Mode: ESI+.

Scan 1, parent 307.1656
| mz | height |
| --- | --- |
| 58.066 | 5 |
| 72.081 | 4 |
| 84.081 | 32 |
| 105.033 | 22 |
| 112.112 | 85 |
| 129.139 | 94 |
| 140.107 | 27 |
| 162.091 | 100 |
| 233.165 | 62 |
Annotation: The ion is C16H23N2O4+. This scan alone may not settle the call. Eluted at 187 s.
Peak formulas, by exact mass: 233.165 C14H21N2O+ | 162.091 C10H12NO+ | 140.107 C8H14NO+ | 129.139 C7H17N2+ | 112.112 C7H14N+ | 105.033 C7H5O+ | 84.081 C5H10N+ | 58.066 C3H8N+

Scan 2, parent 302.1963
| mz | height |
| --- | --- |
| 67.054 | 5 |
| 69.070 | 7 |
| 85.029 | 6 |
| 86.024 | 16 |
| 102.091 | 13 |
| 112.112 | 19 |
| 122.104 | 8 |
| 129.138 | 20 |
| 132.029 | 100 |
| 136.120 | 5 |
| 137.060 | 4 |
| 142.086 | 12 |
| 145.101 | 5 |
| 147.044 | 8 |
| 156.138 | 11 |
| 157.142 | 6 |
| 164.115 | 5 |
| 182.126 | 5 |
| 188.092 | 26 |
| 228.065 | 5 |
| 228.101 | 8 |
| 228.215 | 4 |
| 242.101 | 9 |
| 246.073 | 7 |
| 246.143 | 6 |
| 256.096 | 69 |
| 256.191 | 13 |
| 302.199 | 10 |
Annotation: Likely formula C15H27NO5 ([M+H]+, ion C15H28NO5+). Eluted at 188 s.
Peak formulas, by exact mass: 302.199 C15H28NO5+ (precursor) | 256.191 C14H26NO3+ | 188.092 C8H14NO4+ | 156.138 C9H18NO+ | 147.044 C9H7O2+ | 145.101 C11H13+ | 142.086 C7H12NO2+ | 137.060 C8H9O2+ | 132.029 C4H6NO4+ | 112.112 C7H14N+ | 102.091 C5H12NO+ | 86.024 C3H4NO2+ | 85.029 C4H5O2+ | 69.070 C5H9+ | 67.054 C5H7+
Chance of each structure for C15H24O5 [M+NH4]+: 10% Dihydroartemisinin, CC1CCC2C(C)C(O)OC3OC4(C)CCC1C32OO4 | 90% none of these

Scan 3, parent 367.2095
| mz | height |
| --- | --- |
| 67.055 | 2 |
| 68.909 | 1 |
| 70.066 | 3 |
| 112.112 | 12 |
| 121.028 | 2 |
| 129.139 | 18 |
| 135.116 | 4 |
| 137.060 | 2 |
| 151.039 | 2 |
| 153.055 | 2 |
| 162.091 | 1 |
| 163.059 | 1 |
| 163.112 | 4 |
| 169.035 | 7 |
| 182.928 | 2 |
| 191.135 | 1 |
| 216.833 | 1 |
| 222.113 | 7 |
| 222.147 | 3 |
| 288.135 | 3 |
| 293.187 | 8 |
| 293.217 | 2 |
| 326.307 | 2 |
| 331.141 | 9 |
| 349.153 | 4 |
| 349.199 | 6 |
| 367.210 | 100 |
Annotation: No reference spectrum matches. Formula: undetermined. Precursor loses H2O to 349.199. By mass alone: 163.112 C11H15O+, 153.055 C8H9O3+, 137.060 C8H9O2+, 135.116 C10H15+, 129.139 C7H17N2+, 112.112 C7H14N+, 70.066 C4H8N+, 67.055 C5H7+. Eluted at 188 s.

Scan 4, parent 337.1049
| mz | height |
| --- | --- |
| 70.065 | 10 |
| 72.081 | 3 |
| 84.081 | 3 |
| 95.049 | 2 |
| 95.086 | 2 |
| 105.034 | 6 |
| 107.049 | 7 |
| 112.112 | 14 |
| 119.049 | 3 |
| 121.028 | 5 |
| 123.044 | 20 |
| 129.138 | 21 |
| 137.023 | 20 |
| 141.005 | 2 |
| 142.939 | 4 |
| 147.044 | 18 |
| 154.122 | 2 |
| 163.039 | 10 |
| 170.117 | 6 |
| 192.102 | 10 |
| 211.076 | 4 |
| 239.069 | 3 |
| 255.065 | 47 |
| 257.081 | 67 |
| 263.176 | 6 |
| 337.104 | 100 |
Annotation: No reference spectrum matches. Formula: undetermined. By mass alone: 129.138 C7H17N2+, 123.044 C7H7O2+, 112.112 C7H14N+, 107.049 C7H7O+, 70.065 C4H8N+. Commonly read as 70.065 (proline immonium), though other structures fit. Eluted at 189 s.

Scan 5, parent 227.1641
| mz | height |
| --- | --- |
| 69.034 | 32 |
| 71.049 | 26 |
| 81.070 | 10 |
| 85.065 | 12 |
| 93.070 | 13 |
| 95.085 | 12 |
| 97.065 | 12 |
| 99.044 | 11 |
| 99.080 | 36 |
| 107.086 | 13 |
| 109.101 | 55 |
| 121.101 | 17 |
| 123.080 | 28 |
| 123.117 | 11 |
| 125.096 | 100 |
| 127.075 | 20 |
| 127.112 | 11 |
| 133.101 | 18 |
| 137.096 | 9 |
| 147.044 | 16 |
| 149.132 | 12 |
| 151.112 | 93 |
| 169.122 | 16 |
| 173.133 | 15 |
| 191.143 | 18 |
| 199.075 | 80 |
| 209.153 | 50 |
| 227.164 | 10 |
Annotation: Likely formula C13H22O3 ([M+H]+, ion C13H23O3+). Eluted at 179 s.
Peak formulas, by exact mass: 227.164 C13H23O3+ (precursor) | 209.153 C13H21O2+ | 191.143 C13H19O+ | 173.133 C13H17+ | 169.122 C10H17O2+ | 151.112 C10H15O+ | 149.132 C11H17+ | 137.096 C9H13O+ | 133.101 C10H13+ | 127.112 C8H15O+ | 127.075 C7H11O2+ | 125.096 C8H13O+ | 123.117 C9H15+ | 123.080 C8H11O+ | 121.101 C9H13+ | 109.101 C8H13+ | 107.086 C8H11+ | 99.080 C6H11O+ | 99.044 C5H7O2+ | 97.065 C6H9O+ | 95.085 C7H11+ | 93.070 C7H9+ | 85.065 C5H9O+ | 81.070 C6H9+ | 71.049 C4H7O+ | 69.034 C4H5O+
Chance of each structure for C13H22O3 [M+H]+: 19% 6,6-dimethyl-2,5,10-undecanetrione, CC(=O)CCCC(C)(C)C(=O)CCC(C)=O | 81% none of these

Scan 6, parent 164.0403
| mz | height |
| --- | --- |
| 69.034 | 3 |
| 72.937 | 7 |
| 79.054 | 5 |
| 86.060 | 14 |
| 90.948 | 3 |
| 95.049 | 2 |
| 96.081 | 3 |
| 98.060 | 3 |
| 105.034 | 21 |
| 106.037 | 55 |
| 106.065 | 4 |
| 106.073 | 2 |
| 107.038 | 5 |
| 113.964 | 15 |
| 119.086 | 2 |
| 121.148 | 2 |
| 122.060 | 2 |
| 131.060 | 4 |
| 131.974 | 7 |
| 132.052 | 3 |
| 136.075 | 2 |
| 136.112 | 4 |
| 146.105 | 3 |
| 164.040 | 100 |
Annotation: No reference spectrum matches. Formula: undetermined. By mass alone: 131.060 C8H7N2+. Eluted at 177 s.

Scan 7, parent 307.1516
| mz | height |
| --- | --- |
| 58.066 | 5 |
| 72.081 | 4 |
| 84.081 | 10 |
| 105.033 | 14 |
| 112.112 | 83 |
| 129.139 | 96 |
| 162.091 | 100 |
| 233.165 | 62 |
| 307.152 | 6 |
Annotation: Best ion formula, uncertain: C15H24NaO5+. This scan alone may not settle the call. Much of the strong signal is not assigned to this ion. Eluted at 177 s.

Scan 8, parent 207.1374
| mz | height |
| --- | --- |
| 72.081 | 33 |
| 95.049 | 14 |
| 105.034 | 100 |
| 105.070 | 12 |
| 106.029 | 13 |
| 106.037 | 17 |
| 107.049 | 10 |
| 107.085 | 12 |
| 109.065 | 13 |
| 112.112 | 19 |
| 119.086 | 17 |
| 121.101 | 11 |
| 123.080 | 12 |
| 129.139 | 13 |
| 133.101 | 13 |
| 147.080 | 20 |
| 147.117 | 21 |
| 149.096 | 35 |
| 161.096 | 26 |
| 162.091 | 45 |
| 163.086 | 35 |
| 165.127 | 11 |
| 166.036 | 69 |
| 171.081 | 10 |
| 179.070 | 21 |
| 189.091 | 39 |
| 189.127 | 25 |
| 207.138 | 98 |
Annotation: Best ion formula, uncertain: C13H19O2+. Eluted at 177 s.
Peak formulas, by exact mass: 207.138 C13H19O2+ (precursor) | 189.127 C13H17O+ | 165.127 C11H17O+ | 161.096 C11H13O+ | 149.096 C10H13O+ | 147.117 C11H15+ | 147.080 C10H11O+ | 133.101 C10H13+ | 123.080 C8H11O+ | 121.101 C9H13+ | 119.086 C9H11+ | 109.065 C7H9O+ | 107.085 C8H11+ | 107.049 C7H7O+ | 105.070 C8H9+ | 105.034 C7H5O+ | 95.049 C6H7O+

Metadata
Source given for the study: environmental samples
Instrument: Q Exactive
Preparation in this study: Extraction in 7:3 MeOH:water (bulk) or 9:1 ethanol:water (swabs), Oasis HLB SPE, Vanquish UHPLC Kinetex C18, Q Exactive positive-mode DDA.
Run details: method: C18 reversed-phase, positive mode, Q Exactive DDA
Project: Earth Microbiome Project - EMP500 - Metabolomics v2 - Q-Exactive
